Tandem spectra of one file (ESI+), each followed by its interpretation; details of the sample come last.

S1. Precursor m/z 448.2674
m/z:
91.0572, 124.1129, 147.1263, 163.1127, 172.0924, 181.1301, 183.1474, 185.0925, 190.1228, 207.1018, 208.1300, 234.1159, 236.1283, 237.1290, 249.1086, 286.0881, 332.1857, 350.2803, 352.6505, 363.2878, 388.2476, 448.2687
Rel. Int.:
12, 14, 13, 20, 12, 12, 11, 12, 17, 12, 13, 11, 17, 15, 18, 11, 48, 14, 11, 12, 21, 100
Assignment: Precursor loses C2H4O2 to 388.2476. By mass alone: 124.1129 C8H14N+. Retention time: 7.4 min.

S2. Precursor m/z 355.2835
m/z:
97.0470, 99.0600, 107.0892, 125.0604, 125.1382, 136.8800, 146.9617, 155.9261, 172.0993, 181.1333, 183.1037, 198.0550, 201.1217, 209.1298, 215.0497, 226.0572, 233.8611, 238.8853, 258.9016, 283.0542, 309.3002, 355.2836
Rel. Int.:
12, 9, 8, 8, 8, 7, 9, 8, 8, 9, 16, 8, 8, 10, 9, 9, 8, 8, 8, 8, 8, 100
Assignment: Ion formula probably C21H39O4+. This ion alone may not settle the call. Retention time: 7.8 min.

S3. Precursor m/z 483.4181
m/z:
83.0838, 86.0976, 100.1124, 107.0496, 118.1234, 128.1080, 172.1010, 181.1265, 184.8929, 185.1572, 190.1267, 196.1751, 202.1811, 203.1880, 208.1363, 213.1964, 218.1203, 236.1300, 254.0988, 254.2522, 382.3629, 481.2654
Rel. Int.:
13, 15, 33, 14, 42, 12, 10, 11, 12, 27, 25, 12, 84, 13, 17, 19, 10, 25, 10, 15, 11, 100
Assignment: By mass alone: 118.1234 C6H16NO+, 100.1124 C6H14N+, 86.0976 C5H12N+, 83.0838 C6H11+. Retention time: 8.5 min.

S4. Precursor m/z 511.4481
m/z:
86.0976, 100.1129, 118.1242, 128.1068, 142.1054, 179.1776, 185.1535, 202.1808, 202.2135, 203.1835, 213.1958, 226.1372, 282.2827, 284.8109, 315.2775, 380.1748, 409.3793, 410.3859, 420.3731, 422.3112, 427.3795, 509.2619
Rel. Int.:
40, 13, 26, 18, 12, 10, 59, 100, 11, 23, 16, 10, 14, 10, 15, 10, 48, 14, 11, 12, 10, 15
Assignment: By mass alone: 118.1242 C6H16NO+, 100.1129 C6H14N+, 86.0976 C5H12N+. Possible markers: 86.0976 (leucine or isoleucine immonium). Candidate ion formulas, none certain: C30H59N2O4+ (score 0.43, explains 76%). Retention time: 9.0 min.

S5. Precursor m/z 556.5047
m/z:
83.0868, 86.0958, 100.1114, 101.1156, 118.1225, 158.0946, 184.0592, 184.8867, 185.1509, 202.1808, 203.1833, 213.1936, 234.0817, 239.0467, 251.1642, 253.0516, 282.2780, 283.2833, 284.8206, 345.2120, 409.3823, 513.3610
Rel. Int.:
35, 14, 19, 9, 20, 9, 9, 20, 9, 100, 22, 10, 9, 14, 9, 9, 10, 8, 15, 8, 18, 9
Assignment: By mass alone: 118.1225 C6H16NO+, 100.1114 C6H14N+, 86.0958 C5H12N+, 83.0868 C6H11+. Candidate ion formulas, none certain: C37H66NO2+ (score 0.12, explains 61%). Retention time: 9.1 min.

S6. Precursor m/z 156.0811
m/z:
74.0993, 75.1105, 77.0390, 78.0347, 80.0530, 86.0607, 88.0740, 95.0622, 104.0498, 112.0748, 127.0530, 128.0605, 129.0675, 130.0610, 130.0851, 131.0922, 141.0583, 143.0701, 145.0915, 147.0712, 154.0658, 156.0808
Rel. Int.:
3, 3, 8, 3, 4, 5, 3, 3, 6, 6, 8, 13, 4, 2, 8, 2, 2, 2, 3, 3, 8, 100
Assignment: C11H10N+; most likely C11H9N as [M+H]+. No structure assigned. Retention time: 14.0 min.

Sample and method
Source given for the study: environmental samples
Acquired on: maXis
Preparation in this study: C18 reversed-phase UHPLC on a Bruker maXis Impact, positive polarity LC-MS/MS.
Material: bacterial isolate
Setting: cave
Data set: Cave Bacteria Metabolic Profiling
Tags: Cave Bacteria
